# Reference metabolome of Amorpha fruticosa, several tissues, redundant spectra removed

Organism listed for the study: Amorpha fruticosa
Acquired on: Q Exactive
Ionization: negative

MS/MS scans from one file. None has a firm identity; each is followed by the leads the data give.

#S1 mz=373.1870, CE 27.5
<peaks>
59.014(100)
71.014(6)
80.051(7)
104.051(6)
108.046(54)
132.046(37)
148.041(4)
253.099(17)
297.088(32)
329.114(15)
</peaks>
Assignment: Ion C18H29O8-, likely [M-H]- of C18H30O8; structure open. Much of the strong signal is not assigned to this ion.

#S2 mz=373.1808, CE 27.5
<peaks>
251.071(9) [C16H11O3-]
263.072(15) [C17H11O3-]
264.079(21) [C17H12O3-•]
275.108(6) [C19H15O2-]
285.093(6) [C20H13O2-]
289.087(7) [C19H13O3-]
303.103(47) [C20H15O3-]
304.110(44) [C20H16O3-•]
345.185(6)
373.181(100) [C25H25O3- (precursor)]
</peaks>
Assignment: Ion C25H25O3-, likely [M-H]- of C25H26O3; structure open.
Structure candidates for C25H26O3 [M-H]-, most likely first: Spinochalcone B, CC(C)=CCCC1(C)C=Cc2c(ccc(C(=O)C=Cc3ccccc3)c2O)O1, p=9%; CC(C)=CCOc1ccc(-c2cc(C)c(-c3ccc(O)cc3)cc2C)cc1O, p=6%; CC(C)=CCOc1ccc(-c2c(C)cc(-c3ccc(O)cc3)cc2C)cc1O, p=5%; CC(C)=CCOc1ccc(-c2cc(C)c(-c3ccc(O)cc3)c(C)c2)cc1O, p=3%; other, p=77%

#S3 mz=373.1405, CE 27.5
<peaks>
59.014(40) [C2H3O2-]
108.046(10) [C6H6NO-]
122.061(39) [C7H8NO-]
132.046(73) [C8H6NO-]
152.072(85) [C8H10NO2-]
241.109(9) [C12H17O5-]
273.124(8) [C15H17N2O3-]
297.125(30) [C17H17N2O3-]
341.114(100) [C18H17N2O5-]
342.118(12)
</peaks>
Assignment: Ion C19H21N2O6-, likely [M-H]- of C19H22N2O6; structure open.

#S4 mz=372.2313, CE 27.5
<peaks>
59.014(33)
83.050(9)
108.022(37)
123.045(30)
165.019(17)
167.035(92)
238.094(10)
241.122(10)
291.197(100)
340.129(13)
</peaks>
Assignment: Small ions: 123.045 C7H7O2-, 83.050 C5H7O-, 59.014 C2H3O2-. Ranked ion formulas (unconfirmed): C19H35NO4P-, score 0.39.

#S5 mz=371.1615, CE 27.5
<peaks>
121.054(6)
132.046(5) [C8H6NO-]
136.077(100) [C8H10NO-]
137.080(5)
158.025(8)
190.051(31) [C10H8NO3-]
222.077(27) [C11H12NO4-]
225.092(11) [C15H13O2-]
339.134(5)
371.161(50) [C20H23N2O5- (precursor)]
</peaks>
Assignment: Best ion formula, uncertain: C20H23N2O5-.

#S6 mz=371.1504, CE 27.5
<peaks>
134.038(16) [C8H6O2-•]
136.077(59)
190.051(19)
197.097(28) [C14H13O-]
222.077(14)
225.092(100) [C15H13O2-]
251.072(15) [C16H11O3-]
271.061(14) [C15H11O5-]
339.124(22) [C20H19O5-]
371.154(49) [C21H23O6- (precursor)]
</peaks>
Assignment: Best ion formula, uncertain: C21H23O6-.

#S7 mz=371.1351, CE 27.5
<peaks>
59.014(100) [C2H3O2-]
</peaks>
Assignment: Best ion formula, uncertain: C17H23O9-.

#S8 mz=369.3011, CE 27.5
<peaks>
307.301(59) [C21H39O-]
308.304(10)
351.291(19) [C22H39O3-]
369.301(100) [C22H41O4- (precursor)]
</peaks>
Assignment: Likely Docosanedioate, O=C(O)CCCCCCCCCCCCCCCCCCCCC(=O)O or a close isomer (C22H42O4, [M-H]-).
Structure candidates for C22H42O4 [M-H]-, most likely first: Docosanedioate, O=C(O)CCCCCCCCCCCCCCCCCCCCC(=O)O, p=74%; other, p=26%

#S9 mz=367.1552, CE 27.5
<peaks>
59.014(11) [C2H3O2-]
96.960(4)
157.065(5) [C11H9O-]
159.082(16) [C11H11O-]
203.072(44) [C12H11O3-]
221.082(21) [C12H13O4-]
280.146(10)
324.135(19)
337.109(7) [C20H17O5-]
367.155(100) [C22H23O5- (precursor)]
</peaks>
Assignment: Ion C22H23O5-, likely [M-H]- of C22H24O5; structure open.

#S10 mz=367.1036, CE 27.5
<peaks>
59.014(13) [C2H3O2-]
72.993(28) [C2HO3-]
93.035(31) [C6H5O-]
134.038(28) [C8H6O2-•]
173.046(100) [C7H9O5-]
175.076(10) [C11H11O2-]
193.051(19) [C10H9O4-]
219.103(13) [C13H15O3-]
277.109(18) [C15H17O5-]
367.103(55) [C17H19O9- (precursor)]
</peaks>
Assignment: Likely 3-O-Feruloylquinic acid, COc1cc(C=CC(=O)OC2CC(O)(C(=O)O)CC(O)C2O)ccc1O or a close isomer (C17H20O9, [M-H]-). Likely class: Organooxygen compounds.
Structure candidates for C17H20O9 [M-H]-, most likely first: 4-Feruloylquinic acid, COc1cc(C=CC(=O)OC2C(O)CC(O)(C(=O)O)CC2O)ccc1O, p=20%; 3-O-Feruloylquinic acid, COc1cc(C=CC(=O)OC2CC(O)(C(=O)O)CC(O)C2O)ccc1O, p=10%; COc1ccc(C=CC(=O)OC2C(O)CC(O)(C(=O)O)CC2O)cc1O, p=10%; other, p=60%

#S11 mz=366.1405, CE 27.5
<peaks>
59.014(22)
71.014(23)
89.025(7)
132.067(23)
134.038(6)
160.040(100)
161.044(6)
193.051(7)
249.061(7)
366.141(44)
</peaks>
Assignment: Small ions: 132.067 C5H10NO3-, 89.025 C3H5O3-, 71.014 C3H3O2-, 59.014 C2H3O2-.

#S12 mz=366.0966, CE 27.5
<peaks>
59.014(74) [C2H3O2-]
71.014(37) [C3H3O2-]
87.009(19) [C3H3O3-]
89.025(19) [C3H5O3-]
101.025(21) [C4H5O3-]
122.061(31) [C7H8NO-]
150.056(85) [C8H8NO2-]
160.040(24) [C9H6NO2-]
312.109(38) [C14H18NO7-]
330.120(100) [C14H20NO8-]
</peaks>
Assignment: Ion C14H21ClNO8-, likely [M+Cl]- of C14H21NO8; structure open.
Structure candidates for C14H21NO8 [M+Cl]-, most likely first: Cc1ncc(COCC2OC(O)C(O)C(O)C2O)c(CO)c1O, p=6%; Pyridoxine + O-Hex, Cc1ncc(COC2OC(CO)C(O)C(O)C2O)c(CO)c1O, p=6%; other, p=88%

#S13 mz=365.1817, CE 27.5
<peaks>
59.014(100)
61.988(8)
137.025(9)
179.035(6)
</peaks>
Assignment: Ranked ion formulas (unconfirmed): C16H29O9-, score 0.75. If C16H29O9-: assigned ions: 179.035 C9H7O4-, 137.025 C7H5O3-, 59.014 C2H3O2-. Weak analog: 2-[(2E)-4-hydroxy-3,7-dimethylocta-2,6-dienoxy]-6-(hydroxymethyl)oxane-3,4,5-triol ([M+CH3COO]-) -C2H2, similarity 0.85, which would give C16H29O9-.

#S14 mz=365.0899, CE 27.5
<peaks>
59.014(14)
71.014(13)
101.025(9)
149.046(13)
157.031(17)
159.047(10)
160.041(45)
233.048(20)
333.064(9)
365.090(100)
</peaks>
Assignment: Losses from the precursor: CH4O to 333.064, C5H8O4 to 233.048. Small ions: 149.046 C5H9O5-, 101.025 C4H5O3-, 71.014 C3H3O2-, 59.014 C2H3O2-.

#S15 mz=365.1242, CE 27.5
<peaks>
59.014(83) [C2H3O2-]
108.022(13) [C6H4O2-•]
109.030(28) [C6H5O2-]
121.030(21) [C7H5O2-]
137.025(100) [C7H5O3-]
161.025(24) [C9H5O3-]
179.035(93) [C9H7O4-]
180.041(14)
277.108(20) [C15H17O5-]
303.087(12)
</peaks>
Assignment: Ion C18H21O8-, likely [M-H]- of C18H22O8; structure open.
Structure candidates for C18H22O8 [M-H]-, most likely first: applanatumol E, COC(OC)C12COC(=O)C1(CC(=O)c1cc(O)ccc1O)CCC2O, p=33%; other, p=67%

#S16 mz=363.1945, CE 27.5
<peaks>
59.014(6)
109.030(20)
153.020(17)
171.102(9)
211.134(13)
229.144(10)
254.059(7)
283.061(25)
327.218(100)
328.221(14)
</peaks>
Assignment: Losses from the precursor: HCl to 327.218. Small ions: 109.030 C6H5O2-, 59.014 C2H3O2-.

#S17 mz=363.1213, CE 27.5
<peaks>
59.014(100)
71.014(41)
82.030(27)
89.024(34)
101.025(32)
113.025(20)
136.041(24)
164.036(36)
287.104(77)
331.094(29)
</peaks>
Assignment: Small ions: 113.025 C5H5O3-, 101.025 C4H5O3-, 89.024 C3H5O3-, 82.030 C4H4NO-, 71.014 C3H3O2-, 59.014 C2H3O2-. Often a marker: 113.025 (hexuronic acid or hexose fragment), 89.024 (lactate); isomers are possible.

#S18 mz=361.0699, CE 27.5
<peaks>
59.014(21) [C2H3O2-]
71.014(9) [C3H3O2-]
101.025(7) [C4H5O3-]
119.050(97) [C8H7O-]
125.024(5) [C6H5O3-]
137.061(5) [C8H9O2-]
149.025(6) [C8H5O3-]
163.040(100) [C9H7O3-]
164.043(5)
</peaks>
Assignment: Tentatively O=C(O)C=Cc1ccccc1OC1OC(CO)C(O)C(O)C1O or a related isomer (C15H18O8, [M+Cl]-).
Structure candidates for C15H18O8 [M+Cl]-, most likely first: O=C(O)C=Cc1ccccc1OC1OC(CO)C(O)C(O)C1O, p=68%; O=C(O)C=Cc1ccc(OC2OC(CO)C(O)C(O)C2O)cc1, p=8%; O=C(C=Cc1ccccc1O)OC1OC(CO)C(O)C(O)C1O, p=6%; Coumaroyl Hexoside, O=C(C=Cc1ccc(O)cc1)OC1OC(CO)C(O)C(O)C1O, p=3%; other, p=15%

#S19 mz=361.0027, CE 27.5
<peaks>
253.051(32) [C15H9O4-]
281.046(100) [C16H9O5-]
282.049(11)
361.002(16) [C16H9O8S- (precursor)]
</peaks>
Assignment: Ion C16H9O8S-, likely [M-H]- of C16H10O8S; structure open.

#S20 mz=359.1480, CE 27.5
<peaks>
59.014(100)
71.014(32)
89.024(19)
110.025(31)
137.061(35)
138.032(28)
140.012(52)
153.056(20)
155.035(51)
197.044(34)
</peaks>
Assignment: Small ions: 155.035 C7H7O4-, 153.056 C8H9O3-, 137.061 C8H9O2-, 110.025 C5H4NO2-, 89.024 C3H5O3-, 71.014 C3H3O2-, 59.014 C2H3O2-. Often a marker: 89.024 (lactate); isomers are possible.

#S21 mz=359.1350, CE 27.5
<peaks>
59.014(100) [C2H3O2-]
71.014(6) [C3H3O2-]
123.009(8)
137.061(54) [C8H9O2-]
138.032(8)
161.046(9) [C6H9O5-]
182.023(4)
197.045(17) [C9H9O5-]
</peaks>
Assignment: Tentatively OCCc1ccc(OC2OC(CO)C(O)C(O)C2O)cc1 or a related isomer (C14H20O7, [M+CH3COO]-).
Structure candidates for C14H20O7 [M+CH3COO]-, most likely first: OCCc1ccc(OC2OC(CO)C(O)C(O)C2O)cc1, p=66%; other, p=34%

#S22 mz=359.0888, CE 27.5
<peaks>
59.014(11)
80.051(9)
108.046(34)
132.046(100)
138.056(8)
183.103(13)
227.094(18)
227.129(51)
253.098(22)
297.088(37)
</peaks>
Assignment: Small ions: 138.056 C7H8NO2-, 108.046 C6H6NO-, 80.051 C5H6N-, 59.014 C2H3O2-.

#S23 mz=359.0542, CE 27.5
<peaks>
59.014(32) [C2H3O2-]
147.045(44) [C9H7O2-]
187.077(26) [C12H11O2-]
189.056(35) [C11H9O3-]
197.082(27) [C10H13O4-]
219.066(29) [C12H11O4-]
221.046(29) [C11H9O5-]
227.129(35)
263.056(48) [C13H11O6-]
323.077(100) [C15H15O8-]
</peaks>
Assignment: Ion C15H16ClO8-, likely [M+Cl]- of C15H16O8; structure open.

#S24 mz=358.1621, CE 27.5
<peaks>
74.025(100) [C2H4NO2-]
98.025(81) [C4H4NO2-]
118.051(14) [C4H8NO3-]
168.103(13) [C9H14NO2-]
194.082(18) [C10H12NO3-]
207.114(18) [C11H15N2O2-]
269.114(72) [C12H17N2O5-]
313.140(19) [C14H21N2O6-]
314.136(20) [C13H20N3O6-]
358.162(38) [C15H24N3O7- (precursor)]
</peaks>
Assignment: Ion C15H24N3O7-, likely [M-H]- of C15H25N3O7; structure open.

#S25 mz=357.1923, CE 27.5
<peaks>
59.014(100) [C2H3O2-]
71.014(7) [C3H3O2-]
89.025(4) [C3H5O3-]
132.046(7)
136.077(18)
149.996(5)
171.102(7) [C9H15O3-]
225.150(5) [C13H21O3-]
325.119(11)
342.076(6)
</peaks>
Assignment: Ion C18H29O7-, likely [M-H]- of C18H30O7; structure open.

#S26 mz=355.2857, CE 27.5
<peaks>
61.988(5)
135.045(6) [C8H7O2-]
226.100(6)
241.123(8)
293.285(69) [C20H37O-]
294.289(8)
337.275(19) [C21H37O3-]
355.286(100) [C21H39O4- (precursor)]
</peaks>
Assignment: Tentatively Japanic acid, O=C(O)CCCCCCCCCCCCCCCCCCCC(=O)O or a related isomer (C21H40O4, [M-H]-).
Structure candidates for C21H40O4 [M-H]-, most likely first: Japanic acid, O=C(O)CCCCCCCCCCCCCCCCCCCC(=O)O, p=39%; other, p=61%

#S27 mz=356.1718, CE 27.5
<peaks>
59.014(21) [C2H3O2-]
61.988(100)
73.030(22) [C3H5O2-]
121.030(25) [C7H5O2-]
208.105(10)
294.159(9)
298.048(7)
310.153(7)
312.137(7)
312.168(33)
</peaks>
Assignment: Best ion formula, uncertain: C17H26NO7-.

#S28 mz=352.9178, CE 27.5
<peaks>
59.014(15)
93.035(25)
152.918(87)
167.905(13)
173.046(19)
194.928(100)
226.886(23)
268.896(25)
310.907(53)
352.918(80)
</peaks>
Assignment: Losses from the precursor: C2H2O to 310.907. Small ions: 93.035 C6H5O-, 59.014 C2H3O2-. Often a marker: 93.035 (phenolate); isomers are possible.

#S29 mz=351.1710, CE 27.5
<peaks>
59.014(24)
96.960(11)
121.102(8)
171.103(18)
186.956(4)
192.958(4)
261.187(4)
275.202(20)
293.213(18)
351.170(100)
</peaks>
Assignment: Small ions: 171.103 C9H15O3-, 121.102 C9H13-, 59.014 C2H3O2-.

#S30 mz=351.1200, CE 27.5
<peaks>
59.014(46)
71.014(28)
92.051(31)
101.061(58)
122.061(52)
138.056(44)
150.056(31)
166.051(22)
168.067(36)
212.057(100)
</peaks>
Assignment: Ranked ion formulas (unconfirmed): C16H19N2O7-, score 0.91. If right, neutral C16H20N2O7, [M-H]-. If C16H19N2O7-: fragment formulas: 212.057 C9H10NO5-, 168.067 C8H10NO3-, 166.051 C8H8NO3-, 150.056 C8H8NO2-, 138.056 C7H8NO2-, 122.061 C7H8NO-, 101.061 C5H9O2-, 92.051 C6H6N-, 71.014 C3H3O2-, 59.014 C2H3O2-.

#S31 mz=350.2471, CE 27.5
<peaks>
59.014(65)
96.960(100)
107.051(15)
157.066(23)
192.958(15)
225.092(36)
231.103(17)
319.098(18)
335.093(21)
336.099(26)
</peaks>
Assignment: Small ions: 157.066 C11H9O-, 107.051 C7H7O-, 59.014 C2H3O2-.

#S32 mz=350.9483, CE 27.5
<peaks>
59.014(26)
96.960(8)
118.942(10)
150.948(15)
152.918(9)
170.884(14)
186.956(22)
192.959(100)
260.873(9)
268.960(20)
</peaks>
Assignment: Reads as inorganic or metal-containing ion.

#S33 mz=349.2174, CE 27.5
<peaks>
59.014(2) [C2H3O2-]
107.051(3) [C7H7O-]
134.037(2)
135.045(24) [C8H7O2-]
147.046(3) [C9H7O2-]
189.092(10) [C12H13O2-]
225.092(12) [C15H13O2-]
226.100(3) [C15H14O2-•]
227.107(2) [C15H15O2-]
349.217(100) [C24H29O2- (precursor)]
</peaks>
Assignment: Tentatively CC(C)=CCCC(C)=CCc1c(O)cc(CCc2ccccc2)cc1O or a related isomer (C24H30O2, [M-H]-).
Structure candidates for C24H30O2 [M-H]-, most likely first: CC(C)=CCCC(C)=CCc1c(O)cc(CCc2ccccc2)cc1O, p=38%; other, p=62%

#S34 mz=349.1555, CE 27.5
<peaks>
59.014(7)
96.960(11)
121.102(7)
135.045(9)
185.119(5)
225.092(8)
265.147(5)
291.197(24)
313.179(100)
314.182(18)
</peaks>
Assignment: Losses from the precursor: HCl to 313.179. Small ions: 121.102 C9H13-, 59.014 C2H3O2-.
